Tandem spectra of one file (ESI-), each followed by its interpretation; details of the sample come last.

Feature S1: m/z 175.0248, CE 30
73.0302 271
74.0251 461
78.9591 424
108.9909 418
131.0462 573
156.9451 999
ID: Ion formula C6H7O6-; adduct and structure open. This scan alone may not settle the call. Some main peaks are unassigned, so the spectrum may be mixed. Retention time: 4.1 min.

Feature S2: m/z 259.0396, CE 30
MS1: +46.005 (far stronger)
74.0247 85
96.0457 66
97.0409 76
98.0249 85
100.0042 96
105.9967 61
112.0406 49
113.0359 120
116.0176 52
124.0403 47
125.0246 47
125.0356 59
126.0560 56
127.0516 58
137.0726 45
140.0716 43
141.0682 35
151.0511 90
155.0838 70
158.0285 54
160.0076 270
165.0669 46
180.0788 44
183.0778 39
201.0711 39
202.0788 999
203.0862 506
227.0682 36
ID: Ion formula probably C9H11N2O5S-. Another ion of the same compound would help confirm this. Some main peaks are unassigned, so the spectrum may be mixed. Retention time: 4.1 min.

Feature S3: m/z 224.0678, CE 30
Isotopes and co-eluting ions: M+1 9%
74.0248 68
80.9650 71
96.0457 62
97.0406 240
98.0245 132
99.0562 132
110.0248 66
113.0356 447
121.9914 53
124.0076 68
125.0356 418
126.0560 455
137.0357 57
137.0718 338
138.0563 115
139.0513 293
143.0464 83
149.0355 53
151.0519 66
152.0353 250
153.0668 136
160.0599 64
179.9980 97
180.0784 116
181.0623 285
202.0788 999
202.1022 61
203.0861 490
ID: Ion formula probably C9H10N3O4-. Confidence 0.53. Retention time: 4.1 min.
Peaks: 74.0248: C2H4NO2- | 96.0457: C5H6NO- | 97.0406: C4H5N2O- | 98.0245: C4H4NO2- | 99.0562: C4H7N2O- | 110.0248: C5H4NO2- | 113.0356: C4H5N2O2- | 125.0356: C5H5N2O2- (loss of C4H5NO2) | 126.0560: C6H8NO2- (loss of C3H2N2O2) | 137.0357: C6H5N2O2- (loss of C3H5NO2) | 137.0718: C7H9N2O- (loss of C2HNO3) | 138.0563: C7H8NO2- (loss of C2H2N2O2) | 139.0513: C6H7N2O2- (loss of C3H3NO2) | 143.0464: C5H7N2O3- (loss of C4H3NO) | 149.0355: C7H5N2O2- (loss of C2H5NO2) | 151.0519: C7H7N2O2- (loss of C2H3NO2) | 152.0353: C7H6NO3- (loss of C2H4N2O) | 153.0668: C7H9N2O2- (loss of C2HNO2) | 180.0784: C8H10N3O2- (loss of CO2) | 181.0623: C8H9N2O3- (loss of HNCO)

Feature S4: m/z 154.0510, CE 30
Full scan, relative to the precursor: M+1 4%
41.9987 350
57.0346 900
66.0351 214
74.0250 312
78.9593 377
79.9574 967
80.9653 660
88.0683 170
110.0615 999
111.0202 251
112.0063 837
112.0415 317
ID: Likely formula C7H9NO3 ([M-H]-, ion C7H8NO3-). Retention time: 4.1 min.

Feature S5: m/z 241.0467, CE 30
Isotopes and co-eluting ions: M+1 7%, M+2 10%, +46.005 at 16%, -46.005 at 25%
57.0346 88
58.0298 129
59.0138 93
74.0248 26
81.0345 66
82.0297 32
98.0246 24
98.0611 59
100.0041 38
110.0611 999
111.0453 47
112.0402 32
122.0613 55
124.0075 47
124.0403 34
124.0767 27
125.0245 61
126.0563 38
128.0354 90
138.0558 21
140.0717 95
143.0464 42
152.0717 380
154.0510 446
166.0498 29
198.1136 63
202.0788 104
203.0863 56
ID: Small ions: 154.0510 C7H8NO3-, 128.0354 C5H6NO3-, 125.0245 C6H5O3-, 110.0611 C6H8NO-, 98.0611 C5H8NO-, 81.0345 C5H5O-, 59.0138 C2H3O2-, 58.0298 C2H4NO-, 57.0346 C3H5O-. Retention time: 4.1 min.

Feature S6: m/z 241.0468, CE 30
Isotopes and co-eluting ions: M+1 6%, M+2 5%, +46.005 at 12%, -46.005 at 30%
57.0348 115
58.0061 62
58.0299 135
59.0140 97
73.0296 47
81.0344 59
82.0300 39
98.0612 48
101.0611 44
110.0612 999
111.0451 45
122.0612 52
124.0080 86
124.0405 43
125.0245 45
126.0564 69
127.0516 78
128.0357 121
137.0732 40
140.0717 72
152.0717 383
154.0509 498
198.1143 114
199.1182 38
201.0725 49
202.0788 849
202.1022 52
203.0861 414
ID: Small ions: 154.0509 C7H8NO3-, 128.0357 C5H6NO3-, 127.0516 C5H7N2O2-, 126.0564 C6H8NO2-, 110.0612 C6H8NO-, 81.0344 C5H5O-, 59.0140 C2H3O2-, 58.0299 C2H4NO-, 57.0348 C3H5O-. Retention time: 4.1 min.

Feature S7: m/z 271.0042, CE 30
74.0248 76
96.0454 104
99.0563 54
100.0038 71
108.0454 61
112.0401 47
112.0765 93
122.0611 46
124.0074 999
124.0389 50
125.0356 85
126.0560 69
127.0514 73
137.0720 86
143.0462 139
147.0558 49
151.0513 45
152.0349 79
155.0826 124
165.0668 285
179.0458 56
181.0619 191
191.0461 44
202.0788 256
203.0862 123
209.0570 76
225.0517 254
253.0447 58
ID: Ion formula C4H12N2NaO6S2-; adduct and structure open. Another ion of the same compound would help confirm this. Some main peaks are unassigned, so the spectrum may be mixed. The spectrum may be mixed. Retention time: 4.1 min.

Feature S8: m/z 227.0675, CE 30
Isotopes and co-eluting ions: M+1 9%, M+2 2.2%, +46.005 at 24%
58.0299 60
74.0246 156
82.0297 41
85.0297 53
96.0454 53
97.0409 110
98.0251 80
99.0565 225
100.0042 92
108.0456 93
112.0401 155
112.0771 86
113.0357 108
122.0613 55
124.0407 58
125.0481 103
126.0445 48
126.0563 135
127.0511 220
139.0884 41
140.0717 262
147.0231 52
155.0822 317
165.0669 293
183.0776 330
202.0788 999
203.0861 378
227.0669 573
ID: Ion formula C9H11N2O5-; adduct and structure open. Likely class: Carboxylic acids and derivatives. Confidence 0.99. Retention time: 4.2 min.
Peaks: 58.0299: C2H4NO- | 74.0246: C2H4NO2- | 82.0297: C4H4NO- | 85.0297: C4H5O2- | 96.0454: C5H6NO- | 97.0409: C4H5N2O- | 98.0251: C4H4NO2- | 99.0565: C4H7N2O- | 100.0042: C3H2NO3- | 108.0456: C6H6NO- | 112.0401: C5H6NO2- | 112.0771: C6H10NO- | 113.0357: C4H5N2O2- | 122.0613: C7H8NO- | 124.0407: C6H6NO2- | 125.0481: C6H7NO2-• | 126.0563: C6H8NO2- | 127.0511: C5H7N2O2- | 139.0884: C7H11N2O- (loss of C2O4) | 140.0717: C7H10NO2- (loss of C2HNO3) | 155.0822: C7H11N2O2- (loss of C2O3) | 165.0669: C8H9N2O2- (loss of CH2O3) | 183.0776: C8H11N2O3- (loss of CO2) | 227.0669: C9H11N2O5- (precursor)

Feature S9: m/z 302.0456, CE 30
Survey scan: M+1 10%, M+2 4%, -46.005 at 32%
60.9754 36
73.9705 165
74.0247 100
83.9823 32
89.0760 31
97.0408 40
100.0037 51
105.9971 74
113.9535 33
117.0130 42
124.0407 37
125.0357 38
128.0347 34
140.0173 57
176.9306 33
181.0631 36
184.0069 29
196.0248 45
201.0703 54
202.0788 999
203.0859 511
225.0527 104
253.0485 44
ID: Ion formula C10H12N3O6S-; adduct and structure open. Another ion of the same compound would help confirm this. Some main peaks are unassigned, so the spectrum may be mixed. Retention time: 4.1 min.

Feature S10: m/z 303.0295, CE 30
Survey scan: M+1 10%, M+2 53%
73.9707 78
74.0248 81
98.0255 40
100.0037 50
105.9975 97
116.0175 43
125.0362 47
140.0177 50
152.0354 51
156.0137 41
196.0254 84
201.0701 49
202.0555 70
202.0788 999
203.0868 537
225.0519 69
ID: Small ions: 100.0037 C3H2NO3-, 74.0248 C2H4NO2-. Retention time: 4.1 min.

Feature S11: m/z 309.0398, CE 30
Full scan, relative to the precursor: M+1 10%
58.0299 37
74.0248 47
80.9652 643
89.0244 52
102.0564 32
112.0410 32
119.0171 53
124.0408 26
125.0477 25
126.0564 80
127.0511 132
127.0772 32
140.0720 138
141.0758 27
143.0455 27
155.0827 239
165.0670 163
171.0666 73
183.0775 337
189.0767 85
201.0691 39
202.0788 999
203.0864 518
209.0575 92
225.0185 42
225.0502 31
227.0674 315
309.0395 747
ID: Small ions: 171.0666 C8H11O4-, 155.0827 C7H11N2O2-, 140.0720 C7H10NO2-, 127.0511 C5H7N2O2-, 126.0564 C6H8NO2-, 89.0244 C3H5O3-. Retention time: 4.1 min.

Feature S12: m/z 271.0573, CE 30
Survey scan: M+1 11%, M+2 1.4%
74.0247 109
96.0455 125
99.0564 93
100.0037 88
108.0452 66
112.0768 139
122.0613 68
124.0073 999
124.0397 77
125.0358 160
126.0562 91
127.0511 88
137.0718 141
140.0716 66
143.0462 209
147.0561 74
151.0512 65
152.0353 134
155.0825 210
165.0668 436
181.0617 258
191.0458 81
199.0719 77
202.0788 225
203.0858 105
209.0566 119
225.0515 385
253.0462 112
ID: Ion formula C10H11N2O7-; adduct and structure open. Likely class: Carboxylic acids and derivatives. Confidence 0.94. Retention time: 4.1 min.
Peaks: 74.0247: C2H4NO2- | 96.0455: C5H6NO- | 99.0564: C4H7N2O- | 100.0037: C3H2NO3- | 108.0452: C6H6NO- | 122.0613: C7H8NO- | 124.0397: C6H6NO2- | 125.0358: C5H5N2O2- | 126.0562: C6H8NO2- | 127.0511: C5H7N2O2- | 137.0718: C7H9N2O- | 140.0716: C7H10NO2- | 143.0462: C5H7N2O3- | 147.0561: C8H7N2O- | 151.0512: C7H7N2O2- | 152.0353: C7H6NO3- | 155.0825: C7H11N2O2- | 165.0668: C8H9N2O2- | 181.0617: C8H9N2O3- (loss of C2H2O4) | 191.0458: C9H7N2O3- (loss of CH4O4) | 199.0719: C8H11N2O4- (loss of C2O3) | 209.0566: C9H9N2O4- (loss of CH2O3) | 225.0515: C9H9N2O5- (loss of CH2O2) | 253.0462: C10H9N2O6- (loss of H2O)

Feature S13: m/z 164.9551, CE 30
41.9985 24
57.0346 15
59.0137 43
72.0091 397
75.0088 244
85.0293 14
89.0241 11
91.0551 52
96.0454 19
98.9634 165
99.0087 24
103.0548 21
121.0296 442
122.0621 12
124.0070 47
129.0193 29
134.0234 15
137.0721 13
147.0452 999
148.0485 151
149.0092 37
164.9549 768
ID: Unassigned. The spectrum may be mixed. Retention time: 4.1 min.

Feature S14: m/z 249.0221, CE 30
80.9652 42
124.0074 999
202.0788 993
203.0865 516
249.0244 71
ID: Ion formula C4H13N2O6S2-; adduct and structure open. The spectrum may be mixed. Retention time: 4.1 min.

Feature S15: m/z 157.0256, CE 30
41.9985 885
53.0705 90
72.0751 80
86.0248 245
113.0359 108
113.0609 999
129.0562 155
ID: Small ions: 113.0359 C4H5N2O2-, 86.0248 C3H4NO2-. The spectrum may be mixed. Retention time: 4.1 min.

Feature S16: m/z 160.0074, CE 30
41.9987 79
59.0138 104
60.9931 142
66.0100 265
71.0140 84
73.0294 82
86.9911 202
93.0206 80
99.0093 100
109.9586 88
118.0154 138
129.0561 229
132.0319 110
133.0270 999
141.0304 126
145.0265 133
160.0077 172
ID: Small ions: 73.0294 C3H5O2-, 71.0140 C3H3O2-, 59.0138 C2H3O2-. Retention time: 4.1 min.

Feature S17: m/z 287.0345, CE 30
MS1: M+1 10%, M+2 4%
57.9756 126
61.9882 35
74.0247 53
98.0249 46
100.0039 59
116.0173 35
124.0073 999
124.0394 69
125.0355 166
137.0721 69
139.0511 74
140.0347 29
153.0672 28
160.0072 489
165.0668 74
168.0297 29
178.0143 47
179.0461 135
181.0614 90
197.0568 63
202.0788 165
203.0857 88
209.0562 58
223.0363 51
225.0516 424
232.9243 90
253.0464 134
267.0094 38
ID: Likely formula C10H12N2O6S ([M-H]-, ion C10H11N2O6S-). Confidence 0.80. Retention time: 4.1 min.
Peaks: 57.9756: CNS- | 74.0247: C2H4NO2- | 98.0249: C4H4NO2- | 100.0039: C3H2NO3- | 124.0073: C2H6NO3S- | 124.0394: C6H6NO2- | 125.0355: C5H5N2O2- | 137.0721: C7H9N2O- | 139.0511: C6H7N2O2- | 160.0072: C5H6NO3S- | 165.0668: C8H9N2O2- | 179.0461: C8H7N2O3- | 181.0614: C8H9N2O3- | 197.0568: C8H9N2O4- (loss of C2H2O2S) | 209.0562: C9H9N2O4- (loss of CH2O2S) | 223.0363: C9H7N2O5- (loss of CH4OS) | 225.0516: C9H9N2O5- (loss of CH2OS) | 253.0464: C10H9N2O6- (loss of H2S)

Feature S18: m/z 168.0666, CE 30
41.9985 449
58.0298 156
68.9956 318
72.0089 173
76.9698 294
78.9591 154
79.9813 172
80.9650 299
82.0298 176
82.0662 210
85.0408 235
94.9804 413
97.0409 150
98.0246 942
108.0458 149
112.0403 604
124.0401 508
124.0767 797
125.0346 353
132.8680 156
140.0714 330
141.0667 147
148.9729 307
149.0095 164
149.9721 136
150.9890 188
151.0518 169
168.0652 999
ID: Ion formula probably C8H10NO3-. Confidence 0.81. The spectrum may be mixed. Retention time: 4.1 min.
Peaks: 41.9985: CNO- | 58.0298: C2H4NO- | 72.0089: C2H2NO2- (loss of C6H8O) | 82.0298: C4H4NO- (loss of C4H6O2) | 82.0662: C5H8N- (loss of C3H2O3) | 98.0246: C4H4NO2- (loss of C4H6O) | 108.0458: C6H6NO- (loss of C2H4O2) | 112.0403: C5H6NO2- (loss of C3H4O) | 124.0401: C6H6NO2- (loss of C2H4O) | 124.0767: C7H10NO- (loss of CO2) | 140.0714: C7H10NO2- (loss of CO) | 168.0652: C8H10NO3- (precursor)

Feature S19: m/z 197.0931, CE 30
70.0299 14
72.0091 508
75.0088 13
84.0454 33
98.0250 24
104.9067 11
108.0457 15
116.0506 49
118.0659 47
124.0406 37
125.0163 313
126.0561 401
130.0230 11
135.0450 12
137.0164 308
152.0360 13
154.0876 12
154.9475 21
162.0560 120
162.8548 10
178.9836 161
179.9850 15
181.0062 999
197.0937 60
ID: Small ions: 126.0561 C6H8NO2-, 72.0091 C2H2NO2-. The spectrum may be mixed. Retention time: 4.1 min.

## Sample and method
MS platform: Thermo Orbitrap Exploris 120
Study design: Untargeted metabolomics of wild-type and CRISPR TIGAR-knockout HT-29 Cl.16E goblet-like colon cells grown in bicarbonate-free DMEM with dialyzed serum. The design compares knockout with wild type, three biological replicates each, to see effects on the pentose phosphate pathway.
Run details: run type: pooled QC; chromatography: HILIC; ACQUITY UPLC BEH Amide (150 x 2.1 mm, 1.7 μm); material: Tumor cells
Project: Comparative Untargeted Metabolomics of TIGAR-Knockout and Control HT29 CL.16E Cells
